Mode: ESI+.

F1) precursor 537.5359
282.2793 100 C18H36NO+
537.5349 41 C34H69N2O2+ (precursor)
299.3085 26
281.2968 15
283.2803 15
489.8131 10
274.7973 7
249.0671 6
475.2958 6
127.0364 6
331.3469 6
295.1525 6
535.4089 6
332.8354 5
431.3831 5
80.9474 5
326.8323 5
123.0414 5
275.8049 5
534.2725 5
269.1310 5
260.8818 4
282.8056 4
535.2728 4
196.1044 4
223.1257 4
134.0897 4
184.0683 4
Interpretation: Likely formula C34H68N2O2 ([M+H]+, ion C34H69N2O2+). Estimated probability 0.76. Eluted at 868 s.
Structure candidates for C34H68N2O2 [M+H]+, most likely first: 0.39 N-[2-(hexadecanoylamino)ethyl]hexadecanamide, CCCCCCCCCCCCCCCC(=O)NCCNC(=O)CCCCCCCCCCCCCCC; 0.06 2-hexyl-N-[2-(2-hexyldecanoylamino)ethyl]decanamide, CCCCCCCCC(CCCCCC)C(=O)NCCNC(=O)C(CCCCCC)CCCCCCCC; 0.55 other

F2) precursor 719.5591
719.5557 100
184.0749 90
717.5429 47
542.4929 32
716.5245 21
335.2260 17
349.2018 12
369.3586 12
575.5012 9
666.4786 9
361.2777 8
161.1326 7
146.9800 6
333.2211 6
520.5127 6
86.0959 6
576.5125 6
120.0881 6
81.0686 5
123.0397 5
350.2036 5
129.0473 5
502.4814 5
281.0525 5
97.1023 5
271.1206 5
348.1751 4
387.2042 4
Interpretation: Fragments with one fitting formula: 161.1326 C12H17+, 86.0959 C5H12N+. No confident formula. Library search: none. Eluted at 869 s.

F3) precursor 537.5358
282.2791 100 C18H36NO+
537.5345 50 C34H69N2O2+ (precursor)
299.3060 18 C18H39N2O+
281.2967 15
283.2828 14
Interpretation: [M+H]+ of C34H68N2O2; a weak lead is N-[2-(hexadecanoylamino)ethyl]hexadecanamide, CCCCCCCCCCCCCCCC(=O)NCCNC(=O)CCCCCCCCCCCCCCC or something close to it. Class: Fatty Acyls. Estimated probability 0.68. Eluted at 872 s.
Structure candidates for C34H68N2O2 [M+H]+, most likely first: 0.68 N-[2-(hexadecanoylamino)ethyl]hexadecanamide, CCCCCCCCCCCCCCCC(=O)NCCNC(=O)CCCCCCCCCCCCCCC; 0.32 other

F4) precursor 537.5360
282.2790 100 C18H36NO+
537.5358 35 C34H69N2O2+ (precursor)
283.2829 20
299.3068 16 C18H39N2O+
281.2957 16 C18H37N2+
Interpretation: [M+H]+ of C34H68N2O2; a weak lead is N-[2-(hexadecanoylamino)ethyl]hexadecanamide, CCCCCCCCCCCCCCCC(=O)NCCNC(=O)CCCCCCCCCCCCCCC or something close to it. Estimated probability 0.68. Eluted at 873 s.
Structure candidates for C34H68N2O2 [M+H]+, most likely first: 0.68 N-[2-(hexadecanoylamino)ethyl]hexadecanamide, CCCCCCCCCCCCCCCC(=O)NCCNC(=O)CCCCCCCCCCCCCCC; 0.32 other

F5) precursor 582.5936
282.2791 100 C18H36NO+
537.5400 26
299.3043 21
281.2966 20
538.5424 18
283.2817 17
Interpretation: [M+NH4]+ of C36H72N2O2; a weak lead is N-[2-(hexadecanoylamino)ethyl]octadecanamide, CCCCCCCCCCCCCCCCCC(=O)NCCNC(=O)CCCCCCCCCCCCCCC or something close to it. Estimated probability 0.70. Eluted at 873 s.
Structure candidates for C36H72N2O2 [M+NH4]+, most likely first: 0.70 N-[2-(hexadecanoylamino)ethyl]octadecanamide, CCCCCCCCCCCCCCCCCC(=O)NCCNC(=O)CCCCCCCCCCCCCCC; 0.30 other

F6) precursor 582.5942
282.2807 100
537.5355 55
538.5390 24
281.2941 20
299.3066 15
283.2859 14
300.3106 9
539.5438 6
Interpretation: Ion formula probably C36H76N3O2+. Eluted at 874 s.

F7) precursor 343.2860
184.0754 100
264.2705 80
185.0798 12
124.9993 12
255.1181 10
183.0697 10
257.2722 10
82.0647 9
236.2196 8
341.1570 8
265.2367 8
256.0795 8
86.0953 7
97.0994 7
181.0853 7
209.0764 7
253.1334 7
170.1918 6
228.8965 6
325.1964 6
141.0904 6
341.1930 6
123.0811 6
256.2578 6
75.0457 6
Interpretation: Fragments with one fitting formula: 123.0811 C8H11O+, 82.0647 C5H8N+. No confident formula. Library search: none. Eluted at 876 s.

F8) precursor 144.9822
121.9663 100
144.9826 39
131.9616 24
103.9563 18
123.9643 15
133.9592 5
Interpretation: Likely inorganic or metal-containing ion. Estimated probability 0.80. Eluted at 877 s.

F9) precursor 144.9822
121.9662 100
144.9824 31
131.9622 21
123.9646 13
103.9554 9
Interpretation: Likely inorganic or metal-containing ion. Estimated probability 0.80. Eluted at 879 s.

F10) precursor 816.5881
184.0740 100
816.5871 27 C48H83NO7P+ (precursor)
146.9820 13
185.0770 10
813.6183 10
812.6157 9
86.0956 6 C5H12N+
757.5186 6 C45H74O7P+ loss of C3H9N
125.0000 5 C2H6O4P+
633.5256 5 C43H69O3+
Interpretation: Tentatively the lipid PC O-40:8 (C48H82NO7P, [M+H]+). A better scan would help confirm this. Estimated probability 0.64. Eluted at 880 s.

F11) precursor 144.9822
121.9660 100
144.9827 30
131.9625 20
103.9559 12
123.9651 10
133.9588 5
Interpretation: Likely inorganic or metal-containing ion. Estimated probability 0.80. Eluted at 880 s.

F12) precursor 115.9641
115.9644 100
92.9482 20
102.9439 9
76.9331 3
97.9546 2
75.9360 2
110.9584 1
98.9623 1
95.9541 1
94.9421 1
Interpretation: Likely inorganic or metal-containing ion. Estimated probability 0.80. Eluted at 882 s.

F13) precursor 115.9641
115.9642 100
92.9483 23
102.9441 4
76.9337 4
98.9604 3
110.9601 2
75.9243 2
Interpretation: Likely inorganic or metal-containing ion. Estimated probability 0.80. Eluted at 884 s.

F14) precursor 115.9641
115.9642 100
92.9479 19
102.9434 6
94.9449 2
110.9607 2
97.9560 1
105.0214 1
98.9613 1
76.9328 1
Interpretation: Likely inorganic or metal-containing ion. Estimated probability 0.80. Eluted at 885 s.

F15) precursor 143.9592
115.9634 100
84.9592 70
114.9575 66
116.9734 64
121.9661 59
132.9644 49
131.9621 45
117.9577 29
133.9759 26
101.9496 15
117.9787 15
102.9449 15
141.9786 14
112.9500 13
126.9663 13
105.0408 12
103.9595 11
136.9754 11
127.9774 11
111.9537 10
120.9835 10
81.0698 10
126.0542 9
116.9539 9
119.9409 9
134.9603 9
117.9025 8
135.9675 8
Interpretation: Likely inorganic or metal-containing ion. Estimated probability 0.80. Eluted at 886 s.

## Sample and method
Sample origin: Homo sapiens
Instrument: maXis 4G
Study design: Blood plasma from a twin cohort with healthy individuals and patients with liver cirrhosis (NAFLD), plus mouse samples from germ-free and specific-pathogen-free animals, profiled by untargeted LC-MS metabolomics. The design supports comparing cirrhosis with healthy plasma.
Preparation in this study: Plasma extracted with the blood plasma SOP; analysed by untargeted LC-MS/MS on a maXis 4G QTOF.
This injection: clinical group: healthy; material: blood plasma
Data set: Nobel twin study blood plasma
